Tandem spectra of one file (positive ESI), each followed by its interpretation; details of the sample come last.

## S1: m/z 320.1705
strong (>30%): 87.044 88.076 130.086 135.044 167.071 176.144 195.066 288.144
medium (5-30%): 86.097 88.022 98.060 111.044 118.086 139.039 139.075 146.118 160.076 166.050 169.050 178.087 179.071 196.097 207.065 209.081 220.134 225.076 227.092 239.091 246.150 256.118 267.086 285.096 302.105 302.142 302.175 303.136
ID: The ion is C14H26NO7+. A better scan would help confirm this. RT 197 s.
Annotated peaks: 86.097 C5H12N+ | 87.044 C4H7O2+ | 88.076 C4H10NO+ | 98.060 C5H8NO+ | 111.044 C6H7O2+ | 118.086 C5H12NO2+ | 130.086 C6H12NO2+ | 135.044 C8H7O2+ | 139.039 C7H7O3+ | 139.075 C8H11O2+ | 146.118 C7H16NO2+ | 160.076 C10H10NO+ | 166.050 C8H8NO3+ | 167.071 C9H11O3+ | 169.050 C8H9O4+ | 176.144 C12H18N+ | 207.065 C11H11O4+ | 209.081 C11H13O4+ | 220.134 C13H18NO2+ | 225.076 C11H13O5+ | 227.092 C11H15O5+ | 239.091 C12H15O5+ | 256.118 C12H18NO5+ | 288.144 C13H22NO6+

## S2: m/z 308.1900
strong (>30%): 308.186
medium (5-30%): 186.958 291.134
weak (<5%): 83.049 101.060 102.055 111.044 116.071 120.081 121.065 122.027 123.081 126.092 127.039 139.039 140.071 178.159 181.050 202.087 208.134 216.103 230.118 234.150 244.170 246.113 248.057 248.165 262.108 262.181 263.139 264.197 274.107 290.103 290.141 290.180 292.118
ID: Neutral losses: H2O to 290.180. Small ions: 120.081 C8H10N+, 116.071 C5H10NO2+, 102.055 C4H8NO2+, 101.060 C5H9O2+, 83.049 C5H7O+. Commonly read as 120.081 (phenylalanine immonium), though other structures fit. No formula scored well. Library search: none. RT 196 s.

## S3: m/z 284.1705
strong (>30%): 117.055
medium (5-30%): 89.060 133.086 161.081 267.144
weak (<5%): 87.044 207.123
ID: Tentatively COC(=O)COCCOCCOCCOCCO (C11H22O7, [M+NH4]+). RT 198 s.
Chance of each structure for C11H22O7 [M+NH4]+: COC(=O)COCCOCCOCCOCCO (0.69) | something else (0.31)
Annotated peaks: 89.060 C4H9O2+ | 117.055 C5H9O3+ | 133.086 C6H13O3+ | 267.144 C11H23O7+

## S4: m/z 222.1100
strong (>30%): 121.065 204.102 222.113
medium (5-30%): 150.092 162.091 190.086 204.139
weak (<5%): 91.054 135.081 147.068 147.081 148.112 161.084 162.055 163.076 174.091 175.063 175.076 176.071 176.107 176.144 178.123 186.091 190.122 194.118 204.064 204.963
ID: C12H16NO3+; most likely C12H15NO3 as [M+H]+. No structure assigned. RT 197 s.
Annotated peaks: 121.065 C8H9O+ | 150.092 C9H12NO+ | 162.091 C10H12NO+ | 176.071 C10H10NO2+ | 176.107 C11H14NO+ | 186.091 C12H12NO+ | 190.086 C11H12NO2+ | 204.102 C12H14NO2+ | 222.113 C12H16NO3+ precursor

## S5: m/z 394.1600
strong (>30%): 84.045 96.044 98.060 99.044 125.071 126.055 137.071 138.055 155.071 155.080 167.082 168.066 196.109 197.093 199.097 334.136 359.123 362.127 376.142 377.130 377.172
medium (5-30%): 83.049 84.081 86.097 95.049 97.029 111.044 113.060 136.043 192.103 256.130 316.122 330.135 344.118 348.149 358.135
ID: Neutral losses: H2O + NH3 to 359.123. Small ions: 168.066 C8H10NO3+, 167.082 C8H11N2O2+, 155.071 C8H11O3+, 138.055 C7H8NO2+, 137.071 C7H9N2O+, 126.055 C6H8NO2+, 125.071 C6H9N2O+, 113.060 C6H9O2+, 111.044 C6H7O2+, 99.044 C5H7O2+, 98.060 C5H8NO+, 97.029 C5H5O2+, 96.044 C5H6NO+, 95.049 C6H7O+, 86.097 C5H12N+, 84.081 C5H10N+, 84.045 C4H6NO+, 83.049 C5H7O+. Commonly read as 86.097 (leucine or isoleucine immonium), 84.081 (lysine or pipecolate immonium), 84.045 (glutamate or glutamine fragment), though other structures fit. No formula scored well. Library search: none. RT 200 s.

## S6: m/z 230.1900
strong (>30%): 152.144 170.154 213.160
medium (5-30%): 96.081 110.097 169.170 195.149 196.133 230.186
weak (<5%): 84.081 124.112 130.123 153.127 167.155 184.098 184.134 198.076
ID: Neutral losses: C6H6 to 152.144. Small ions: 152.144 C10H18N+, 110.097 C7H12N+, 96.081 C6H10N+. No formula scored well. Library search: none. RT 195 s.

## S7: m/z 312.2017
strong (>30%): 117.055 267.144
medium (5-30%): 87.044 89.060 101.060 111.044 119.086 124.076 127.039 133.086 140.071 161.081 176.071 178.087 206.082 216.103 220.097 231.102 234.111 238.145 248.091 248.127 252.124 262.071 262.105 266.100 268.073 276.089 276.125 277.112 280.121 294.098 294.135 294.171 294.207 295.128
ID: C13H30NO7+; most likely C13H26O7 as [M+NH4]+. No structure assigned. RT 198 s.
Annotated peaks: 87.044 C4H7O2+ | 89.060 C4H9O2+ | 101.060 C5H9O2+ | 111.044 C6H7O2+ | 117.055 C5H9O3+ | 119.086 C9H11+ | 127.039 C6H7O3+ | 133.086 C6H13O3+ | 161.081 C7H13O4+ | 267.144 C11H23O7+

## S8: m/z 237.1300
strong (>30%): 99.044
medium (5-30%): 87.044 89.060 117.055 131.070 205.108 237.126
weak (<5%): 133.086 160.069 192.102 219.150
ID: No formula scored well. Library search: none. RT 203 s.

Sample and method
Source given for the study: environmental samples
Acquired on: Q Exactive
Study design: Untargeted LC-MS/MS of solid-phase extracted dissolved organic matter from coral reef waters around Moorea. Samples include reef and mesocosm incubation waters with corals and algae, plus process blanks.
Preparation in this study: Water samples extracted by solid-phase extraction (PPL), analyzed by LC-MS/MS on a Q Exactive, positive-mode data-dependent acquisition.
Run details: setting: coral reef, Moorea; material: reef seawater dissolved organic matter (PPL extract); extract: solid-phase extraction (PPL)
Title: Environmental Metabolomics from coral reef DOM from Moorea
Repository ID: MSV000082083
